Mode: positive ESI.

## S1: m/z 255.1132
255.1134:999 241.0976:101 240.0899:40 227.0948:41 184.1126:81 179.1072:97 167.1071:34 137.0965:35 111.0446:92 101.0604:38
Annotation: Best ion formula, uncertain: C15H15N2O2+. Confidence 0.85. RT 569 s.
Peaks: 101.0604 C5H9O2+ (C10H6N2 lost); 111.0446 C6H7O2+ (C9H8N2 lost); 184.1126 C13H14N+ (C2HNO2 lost); 227.0948 C14H13NO2+•; 240.0899 C14H12N2O2+•; 241.0976 C14H13N2O2+ (CH2 lost); 255.1134 C15H15N2O2+ (precursor)
Ranked candidates for C15H14N2O2 [M+H]+: 0.12 CN(c1ccc(C=N)cc1)c1ccc(C(=O)O)cc1 (in silico); 0.88 none of these

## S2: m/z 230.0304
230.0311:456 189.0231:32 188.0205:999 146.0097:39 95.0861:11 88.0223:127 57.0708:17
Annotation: Best ion formula, uncertain: C9H12NO2S2+. Confidence 0.53. RT 332 s.
Peaks: 88.0223 C3H6NS+ (C6H6O2S lost); 188.0205 C7H10NOS2+ (C2H2O lost); 230.0311 C9H12NO2S2+ (precursor)
Ranked candidates for C9H11NO2S2 [M+H]+: 0.13 CC(=O)C(C(C)=O)=C1SCC(=S)N1C (in silico); 0.87 none of these

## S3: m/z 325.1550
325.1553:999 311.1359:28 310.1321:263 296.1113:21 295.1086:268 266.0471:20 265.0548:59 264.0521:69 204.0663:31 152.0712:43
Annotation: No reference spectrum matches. Tentative formulas, best first: C19H21N2O3+ (score 0.94, explains 58%). If right, neutral C19H20N2O3, [M+H]+. Under C19H21N2O3+: assigned ions: 295.1086 C17H15N2O3+, 204.0663 C11H10NO3+, 152.0712 C8H10NO2+. RT 567 s.

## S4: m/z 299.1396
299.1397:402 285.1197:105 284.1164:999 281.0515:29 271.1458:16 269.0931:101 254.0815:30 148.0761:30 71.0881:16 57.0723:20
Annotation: C17H19N2O3+; most likely C17H18N2O3 as [M+H]+. No structure assigned. Confidence 0.78. RT 133 s.
Peaks: 269.0931 C15H13N2O3+ (C2H6 lost); 284.1164 C16H16N2O3+•; 299.1397 C17H19N2O3+ (precursor)

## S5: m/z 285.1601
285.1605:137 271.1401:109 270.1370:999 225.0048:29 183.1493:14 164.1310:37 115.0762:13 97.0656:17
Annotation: C17H21N2O2+; most likely C17H20N2O2 as [M+H]+. No structure assigned. A better scan would help confirm this. Confidence 0.71. RT 499 s.
Peaks: 270.1370 C16H18N2O2+•; 285.1605 C17H21N2O2+ (precursor)

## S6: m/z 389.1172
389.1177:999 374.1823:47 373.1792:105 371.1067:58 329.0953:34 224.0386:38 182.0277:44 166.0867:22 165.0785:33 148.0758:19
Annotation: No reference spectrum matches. No formula scored well. RT 727 s.

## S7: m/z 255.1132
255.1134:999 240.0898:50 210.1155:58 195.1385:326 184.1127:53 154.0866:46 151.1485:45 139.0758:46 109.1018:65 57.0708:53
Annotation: Best ion formula, uncertain: C15H15N2O2+. RT 1137 s.

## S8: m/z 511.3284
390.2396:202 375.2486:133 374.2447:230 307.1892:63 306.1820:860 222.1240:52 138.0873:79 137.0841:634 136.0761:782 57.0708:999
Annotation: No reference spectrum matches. No formula scored well. Low-mass fragments fit 136.0761 C8H10NO+, 57.0708 C4H9+. Commonly read as 136.0761 (tyrosine immonium), though other structures fit. RT 925 s.

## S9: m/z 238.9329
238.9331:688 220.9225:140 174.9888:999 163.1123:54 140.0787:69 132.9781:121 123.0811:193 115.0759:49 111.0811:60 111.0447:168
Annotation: Reads as inorganic or metal-containing ion. Confidence 0.80. RT 723 s.

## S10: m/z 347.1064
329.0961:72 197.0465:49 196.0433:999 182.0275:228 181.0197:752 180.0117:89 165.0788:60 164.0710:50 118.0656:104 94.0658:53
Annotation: C17H19N2O4S+; most likely C17H18N2O4S as [M+H]+. No structure assigned. Confidence 0.73. RT 1098 s.
Peaks: 94.0658 C6H8N+; 118.0656 C8H8N+; 164.0710 C9H10NO2+ (C8H9NO2S lost); 180.0117 C8H6NO2S+ (C9H13NO2 lost); 181.0197 C8H7NO2S+•; 182.0275 C8H8NO2S+ (C9H11NO2 lost); 196.0433 C9H10NO2S+ (C8H9NO2 lost)

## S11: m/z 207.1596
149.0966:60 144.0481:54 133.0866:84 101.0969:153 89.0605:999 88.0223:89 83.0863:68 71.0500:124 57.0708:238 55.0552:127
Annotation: [M+H]+ of C10H22O4; a weak lead is Triethylene glycol monobutyl ether, CCCCOCCOCCOCCO or something close to it. Likely class: Organooxygen compounds. Confidence 0.67. RT 720 s.
Peaks: 55.0552 C4H7+ (C6H16O4 lost); 57.0708 C4H9+ (C6H14O4 lost); 71.0500 C4H7O+ (C6H16O3 lost); 83.0863 C6H11+ (C4H12O4 lost); 89.0605 C4H9O2+ (C6H14O2 lost); 101.0969 C6H13O+ (C4H10O3 lost); 133.0866 C6H13O3+ (C4H10O lost)
Ranked candidates for C10H22O4 [M+H]+: 0.35 Triethylene glycol monobutyl ether, CCCCOCCOCCOCCO; 0.65 none of these

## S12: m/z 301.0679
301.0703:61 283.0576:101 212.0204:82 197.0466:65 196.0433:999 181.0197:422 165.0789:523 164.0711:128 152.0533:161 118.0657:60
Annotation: Best ion formula, uncertain: C12H17N2O3S2+. Confidence 0.51. RT 1017 s.
Peaks: 118.0657 C8H8N+ (C4H9NO3S2 lost); 152.0533 C8H10NS+ (C4H7NO3S lost); 164.0711 C9H10NO2+ (C3H7NOS2 lost); 165.0789 C9H11NO2+•; 181.0197 C8H7NO2S+•; 196.0433 C9H10NO2S+ (C3H7NOS lost); 212.0204 C9H10NOS2+ (C3H7NO2 lost); 283.0576 C12H15N2O2S2+ (H2O lost); 301.0703 C12H17N2O3S2+ (precursor)

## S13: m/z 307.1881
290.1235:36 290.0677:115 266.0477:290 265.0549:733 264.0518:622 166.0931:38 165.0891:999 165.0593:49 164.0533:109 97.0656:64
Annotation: The ion is C16H28NaO4+. RT 532 s.

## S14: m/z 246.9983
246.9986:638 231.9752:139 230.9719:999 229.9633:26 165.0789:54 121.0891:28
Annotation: Reads as inorganic or metal-containing ion. Confidence 0.80. RT 985 s.

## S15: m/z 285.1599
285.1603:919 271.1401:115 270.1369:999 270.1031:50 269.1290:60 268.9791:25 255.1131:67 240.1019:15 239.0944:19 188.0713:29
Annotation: Best ion formula, uncertain: C17H21N2O2+. A better scan would help confirm this. RT 128 s.

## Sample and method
Source given for the study: environmental samples
Method: hydroxyl derivatization
Title: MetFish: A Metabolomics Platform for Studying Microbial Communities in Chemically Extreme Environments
